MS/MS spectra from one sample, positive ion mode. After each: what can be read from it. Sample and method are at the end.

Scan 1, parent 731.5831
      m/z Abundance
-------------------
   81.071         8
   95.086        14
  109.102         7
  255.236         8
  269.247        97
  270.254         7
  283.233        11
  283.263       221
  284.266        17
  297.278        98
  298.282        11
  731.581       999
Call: Tentative formulas, best first: C45H79O7+ (73% of fragment height). The first would be C45H78O7 as [M+H]+. Assuming C45H79O7+: main product ions: 297.278 C19H37O2+, 283.263 C18H35O2+, 269.247 C17H33O2+, 95.086 C7H11+. Elutes at 576 s.

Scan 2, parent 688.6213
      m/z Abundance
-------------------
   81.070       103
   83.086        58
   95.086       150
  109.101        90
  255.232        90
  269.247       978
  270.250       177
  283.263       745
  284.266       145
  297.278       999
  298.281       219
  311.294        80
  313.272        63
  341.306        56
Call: By mass alone: 109.101 C8H13+, 95.086 C7H11+, 83.086 C6H11+, 81.070 C6H9+. Tentative formulas, best first: C44H82NO4+ (73% of fragment height). Elutes at 578 s.

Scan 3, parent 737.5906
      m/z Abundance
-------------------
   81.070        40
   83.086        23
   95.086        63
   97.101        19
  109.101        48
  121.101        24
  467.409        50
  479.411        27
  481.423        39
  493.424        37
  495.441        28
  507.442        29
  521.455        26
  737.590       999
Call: Tentative formulas, best first: C44H81O8+ (91% of fragment height); C42H82NaO8+ (91% of fragment height). The first would be C44H80O8 as [M+H]+. Assuming C44H81O8+: main product ions: 521.455 C33H61O4+, 507.442 C32H59O4+, 495.441 C31H59O4+, 493.424 C31H57O4+, 481.423 C30H57O4+, 479.411 C30H55O4+, 467.409 C29H55O4+, 109.101 C8H13+, 97.101 C7H13+, 95.086 C7H11+, 83.086 C6H11+, 81.070 C6H9+. Elutes at 579 s.

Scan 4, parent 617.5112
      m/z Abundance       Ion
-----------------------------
   81.070        15   C6H9+
   83.086        12  C6H11+
   95.085        17  C7H11+
   97.102         7
  109.102         8
  121.102         8
  135.118         8
  305.249         8 C20H33O2+
  313.273        29 C19H37O3+
  335.256        11 C19H36NaO3+
  339.291        16 C21H39O3+
  361.278        10
  617.511       999 C37H70NaO5+ (precursor)
Call: Ion formula probably C37H70NaO5+. Elutes at 584 s.

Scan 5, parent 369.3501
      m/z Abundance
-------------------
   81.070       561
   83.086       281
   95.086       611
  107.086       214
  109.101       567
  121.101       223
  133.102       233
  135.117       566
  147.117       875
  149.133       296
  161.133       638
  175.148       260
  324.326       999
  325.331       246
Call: By mass alone: 161.133 C12H17+, 149.133 C11H17+, 147.117 C11H15+, 133.102 C10H13+, 109.101 C8H13+, 107.086 C8H11+, 95.086 C7H11+, 83.086 C6H11+, 81.070 C6H9+. Elutes at 573 s.

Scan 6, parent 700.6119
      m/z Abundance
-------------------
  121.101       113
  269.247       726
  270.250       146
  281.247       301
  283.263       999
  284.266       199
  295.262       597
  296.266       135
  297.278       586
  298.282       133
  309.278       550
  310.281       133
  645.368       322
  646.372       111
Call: Tentative formulas, best first: C41H82NO7+ (68% of fragment height). Elutes at 573 s.

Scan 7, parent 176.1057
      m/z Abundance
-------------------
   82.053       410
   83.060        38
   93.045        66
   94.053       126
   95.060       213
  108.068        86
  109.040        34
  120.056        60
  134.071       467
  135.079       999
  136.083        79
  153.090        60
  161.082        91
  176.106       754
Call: Unassigned. Elutes at 576 s.

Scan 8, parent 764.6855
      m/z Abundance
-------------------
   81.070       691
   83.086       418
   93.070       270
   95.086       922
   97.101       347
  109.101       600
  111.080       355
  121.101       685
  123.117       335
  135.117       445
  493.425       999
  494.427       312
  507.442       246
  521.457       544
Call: By mass alone: 109.101 C8H13+, 97.101 C7H13+, 95.086 C7H11+, 93.070 C7H9+, 83.086 C6H11+, 81.070 C6H9+. Elutes at 591 s.

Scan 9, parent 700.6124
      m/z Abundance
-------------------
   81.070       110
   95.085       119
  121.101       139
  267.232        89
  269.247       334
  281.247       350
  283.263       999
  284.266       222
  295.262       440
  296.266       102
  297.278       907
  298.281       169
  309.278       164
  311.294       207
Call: By mass alone: 95.085 C7H11+, 81.070 C6H9+. Tentative formulas, best first: C41H82NO7+ (80% of fragment height). Elutes at 579 s.

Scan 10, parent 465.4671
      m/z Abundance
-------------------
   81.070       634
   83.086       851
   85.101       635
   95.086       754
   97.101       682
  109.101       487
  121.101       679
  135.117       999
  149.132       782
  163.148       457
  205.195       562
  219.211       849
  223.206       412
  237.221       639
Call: Tentative formulas, best first: C31H61O2+ (100% of fragment height). Assuming C31H61O2+: fragment formulas: 237.221 C16H29O+, 223.206 C15H27O+, 219.211 C16H27+, 205.195 C15H25+, 163.148 C12H19+, 149.132 C11H17+, 109.101 C8H13+, 97.101 C7H13+, 95.086 C7H11+, 85.101 C6H13+, 83.086 C6H11+, 81.070 C6H9+. Elutes at 591 s.

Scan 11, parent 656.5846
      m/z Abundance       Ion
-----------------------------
   81.070       209   C6H9+
   95.085       206  C7H11+
  109.101       137  C8H13+
  121.103       146
  269.247       945 C17H33O2+
  270.250       149
  281.247       490 C18H33O2+
  283.263       938 C18H35O2+
  284.266       213
  295.262       514 C19H35O2+
  297.278       999 C19H37O2+
  298.281       239
  309.278       859 C20H37O2+
  310.281       147
Call: Ion formula probably C39H78NO6+. Elutes at 578 s.

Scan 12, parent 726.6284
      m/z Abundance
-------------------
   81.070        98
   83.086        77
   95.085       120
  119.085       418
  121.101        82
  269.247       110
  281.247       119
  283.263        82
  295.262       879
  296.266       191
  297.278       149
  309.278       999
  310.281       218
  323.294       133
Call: By mass alone: 119.085 C9H11+, 95.085 C7H11+, 83.086 C6H11+, 81.070 C6H9+. Elutes at 573 s.

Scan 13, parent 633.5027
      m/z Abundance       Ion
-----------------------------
   81.070        28   C6H9+
   83.086        17  C6H11+
   95.086        29  C7H11+
  107.086         7  C8H11+
  109.102        13
  121.102        16
  135.118         7
  147.118         7
  262.257        14
  293.209        23 C16H30NaO3+
  321.241        25
  591.496        27 C35H68NaO5+ loss of C2H2O
  592.511        17
  633.504       999 C37H70NaO6+ (precursor)
Call: Ion C37H70NaO6+, likely [M+Na]+ of C37H70O6; structure open. A better scan would help confirm this. Elutes at 584 s.

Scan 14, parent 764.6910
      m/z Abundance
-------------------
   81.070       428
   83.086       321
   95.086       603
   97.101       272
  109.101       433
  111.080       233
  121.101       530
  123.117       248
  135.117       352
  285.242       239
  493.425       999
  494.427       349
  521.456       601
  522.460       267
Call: By mass alone: 109.101 C8H13+, 97.101 C7H13+, 95.086 C7H11+, 83.086 C6H11+, 81.070 C6H9+. Elutes at 585 s.

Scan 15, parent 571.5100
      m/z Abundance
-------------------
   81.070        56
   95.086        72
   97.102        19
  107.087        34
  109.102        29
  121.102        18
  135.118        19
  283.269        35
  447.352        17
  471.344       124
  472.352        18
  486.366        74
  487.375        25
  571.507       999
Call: By mass alone: 97.102 C7H13+, 95.086 C7H11+, 81.070 C6H9+. Elutes at 592 s.

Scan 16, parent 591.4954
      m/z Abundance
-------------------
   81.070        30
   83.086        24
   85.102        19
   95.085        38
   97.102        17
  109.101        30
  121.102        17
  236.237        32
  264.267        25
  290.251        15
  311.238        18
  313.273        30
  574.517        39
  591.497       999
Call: Ion formula probably C35H68NaO5+. Elutes at 579 s.

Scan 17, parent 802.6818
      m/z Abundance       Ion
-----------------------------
   81.070        46   C6H9+
   83.086        30
   95.085        44  C7H11+
   97.101        24
  109.101        24
  255.232        36
  281.246        53 C18H33O2+
  283.263       999 C18H35O2+
  284.266       199
  297.278        26
  309.278       811 C20H37O2+
  310.282       189
  311.293        47 C20H39O2+
  337.308        23
Call: Ion formula probably C46H92NO9+. Elutes at 589 s.
Candidates for C46H88O9 [M+NH4]+, with the chance of each: CCCCCCCCC=CCCCCCCCC(=O)OCCOCCOCCOCCOCCOCCOC(=O)CCCCCCCCCCCCCCC (in silico), p=19%; something else, p=81%

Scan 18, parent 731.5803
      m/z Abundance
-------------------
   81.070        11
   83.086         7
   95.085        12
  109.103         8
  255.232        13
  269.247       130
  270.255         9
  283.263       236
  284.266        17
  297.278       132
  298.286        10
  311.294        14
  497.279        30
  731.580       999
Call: Tentative formulas, best first: C45H79O7+ (78% of fragment height). The first would be C45H78O7 as [M+H]+. Assuming C45H79O7+: peaks explained: 311.294 C20H39O2+, 297.278 C19H37O2+, 283.263 C18H35O2+, 269.247 C17H33O2+, 255.232 C16H31O2+, 95.085 C7H11+, 81.070 C6H9+. Elutes at 583 s.

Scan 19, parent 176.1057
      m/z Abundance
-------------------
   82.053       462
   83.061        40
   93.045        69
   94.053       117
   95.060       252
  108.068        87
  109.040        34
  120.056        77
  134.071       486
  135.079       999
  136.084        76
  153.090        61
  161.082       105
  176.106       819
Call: Unassigned. Elutes at 588 s.

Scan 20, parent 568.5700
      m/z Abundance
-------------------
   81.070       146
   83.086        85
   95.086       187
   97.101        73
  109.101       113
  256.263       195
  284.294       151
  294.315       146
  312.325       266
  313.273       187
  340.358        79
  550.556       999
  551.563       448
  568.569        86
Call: By mass alone: 109.101 C8H13+, 97.101 C7H13+, 95.086 C7H11+, 83.086 C6H11+, 81.070 C6H9+. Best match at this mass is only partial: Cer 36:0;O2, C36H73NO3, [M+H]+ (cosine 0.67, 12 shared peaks). Elutes at 582 s.

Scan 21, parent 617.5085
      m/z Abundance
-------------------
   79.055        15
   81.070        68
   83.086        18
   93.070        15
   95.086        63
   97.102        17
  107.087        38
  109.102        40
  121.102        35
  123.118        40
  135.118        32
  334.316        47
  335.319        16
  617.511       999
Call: Ion formula probably C37H70NaO5+. Another ion of the same compound would help confirm this. Elutes at 578 s.

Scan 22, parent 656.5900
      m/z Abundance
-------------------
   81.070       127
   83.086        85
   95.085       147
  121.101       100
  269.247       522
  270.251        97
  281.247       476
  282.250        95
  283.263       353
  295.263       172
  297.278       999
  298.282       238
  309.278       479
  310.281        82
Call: By mass alone: 95.085 C7H11+, 83.086 C6H11+, 81.070 C6H9+. Elutes at 572 s.

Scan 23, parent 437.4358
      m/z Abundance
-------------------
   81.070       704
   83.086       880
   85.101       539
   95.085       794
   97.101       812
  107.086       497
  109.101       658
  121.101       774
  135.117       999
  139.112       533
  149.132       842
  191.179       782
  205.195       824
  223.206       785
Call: Tentative formulas, best first: C29H57O2+ (100% of fragment height). Assuming C29H57O2+: peaks explained: 223.206 C15H27O+, 205.195 C15H25+, 191.179 C14H23+, 149.132 C11H17+, 139.112 C9H15O+, 109.101 C8H13+, 107.086 C8H11+, 97.101 C7H13+, 95.085 C7H11+, 85.101 C6H13+, 83.086 C6H11+, 81.070 C6H9+. Elutes at 589 s.

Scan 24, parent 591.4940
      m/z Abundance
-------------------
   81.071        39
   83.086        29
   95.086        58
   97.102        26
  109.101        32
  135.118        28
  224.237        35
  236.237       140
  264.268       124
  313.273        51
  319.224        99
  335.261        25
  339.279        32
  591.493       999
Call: Ion formula probably C35H68NaO5+. Another ion of the same compound would help confirm this. Elutes at 585 s.

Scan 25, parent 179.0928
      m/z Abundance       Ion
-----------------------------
   81.045        83 C4H5N2+ loss of C4H6N2O
   95.060       218 C5H7N2+ loss of C3H4N2O
   96.055        51 C4H6N3+ loss of C4H5NO
   97.076        41 C5H9N2+ loss of C3H2N2O
  110.071        87 C5H8N3+ loss of C3H3NO
  120.056        64 C6H6N3+ loss of C2H5NO
  122.071        74 C6H8N3+ loss of C2H3NO
  136.087        55 C7H10N3+ loss of HNCO
  137.082       999 C6H9N4+ loss of C2H2O
  138.086        75
  138.102        54
  161.060        73
  161.082        55 C8H9N4+ loss of H2O
  179.093       194 C8H11N4O+ (precursor)
Call: Ion C8H11N4O+, likely [M+H]+ of C8H10N4O; structure open. Elutes at 591 s.

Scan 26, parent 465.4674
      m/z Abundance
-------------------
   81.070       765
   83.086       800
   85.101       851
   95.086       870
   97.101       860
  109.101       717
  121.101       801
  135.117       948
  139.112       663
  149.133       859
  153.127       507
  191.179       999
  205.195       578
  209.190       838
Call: Tentative formulas, best first: C31H61O2+ (96% of fragment height). Assuming C31H61O2+: assigned ions: 209.190 C14H25O+, 205.195 C15H25+, 191.179 C14H23+, 153.127 C10H17O+, 149.133 C11H17+, 139.112 C9H15O+, 109.101 C8H13+, 97.101 C7H13+, 95.086 C7H11+, 85.101 C6H13+, 83.086 C6H11+, 81.070 C6H9+. Elutes at 574 s.

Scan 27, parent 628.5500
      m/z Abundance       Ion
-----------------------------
   81.070       372   C6H9+
   83.086       243  C6H11+
   95.086       540  C7H11+
   97.101       242  C7H13+
  109.101       299  C8H13+
  269.247       674 C17H33O2+
  283.263       622 C18H35O2+
  313.273       814 C19H37O3+
  327.253       187 C19H35O4+
  341.305       454 C21H41O3+
  355.285       274 C21H39O4+
  577.519       509
  593.514       999 C37H69O5+ loss of H2O + NH3
  594.517       538
Call: Ion C37H74NO6+, likely [M+NH4]+ of C37H70O6; structure open. Elutes at 582 s.

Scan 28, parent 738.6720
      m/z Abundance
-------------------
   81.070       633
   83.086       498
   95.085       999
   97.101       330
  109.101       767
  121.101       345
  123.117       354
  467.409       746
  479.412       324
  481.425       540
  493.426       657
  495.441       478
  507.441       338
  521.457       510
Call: By mass alone: 109.101 C8H13+, 97.101 C7H13+, 95.085 C7H11+, 83.086 C6H11+, 81.070 C6H9+. Tentative formulas, best first: C44H88N3O5+ (93% of fragment height). Elutes at 586 s.

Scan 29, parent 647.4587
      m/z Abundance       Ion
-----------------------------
  147.117       224 C11H15+
  148.120        28
  189.164        47 C14H21+
  235.052       103 C12H12O3P+
  291.114       194 C16H20O3P+
  292.117        32
  347.177       216 C20H28O3P+
  348.181        49
  385.229        55
  403.240        28 C24H36O3P+
  441.292       203
  442.295        68
  591.396        48 C38H56O3P+ loss of C4H8
  647.458       999 C42H64O3P+ (precursor)
Call: [M+H]+ of C42H63O3P; best candidate, uncertain: Irgafos 168, CC(C)(C)c1ccc(OP(Oc2ccc(C(C)(C)C)cc2C(C)(C)C)Oc2ccc(C(C)(C)C)cc2C(C)(C)C)c(C(C)(C)C)c1. Likely class: Benzene and substituted derivatives. Elutes at 584 s.
Candidates for C42H63O3P [M+H]+, with the chance of each: Irgafos 168, CC(C)(C)c1ccc(OP(Oc2ccc(C(C)(C)C)cc2C(C)(C)C)Oc2ccc(C(C)(C)C)cc2C(C)(C)C)c(C(C)(C)C)c1, p=60%; tris(3,5-ditert-butylphenyl) phosphite, CC(C)(C)c1cc(OP(Oc2cc(C(C)(C)C)cc(C(C)(C)C)c2)Oc2cc(C(C)(C)C)cc(C(C)(C)C)c2)cc(C(C)(C)C)c1, p=4%; something else, p=36%

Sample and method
Organisms in the study include: Homo sapiens, Propionibacterium acnes
Instrument: Q Exactive
Preparation in this study: Hair follicle extracts analysed by LC-MS/MS on a Q Exactive (untargeted); targeted detection on a triple quadrupole.
Dataset: hair follicles propimycin detection
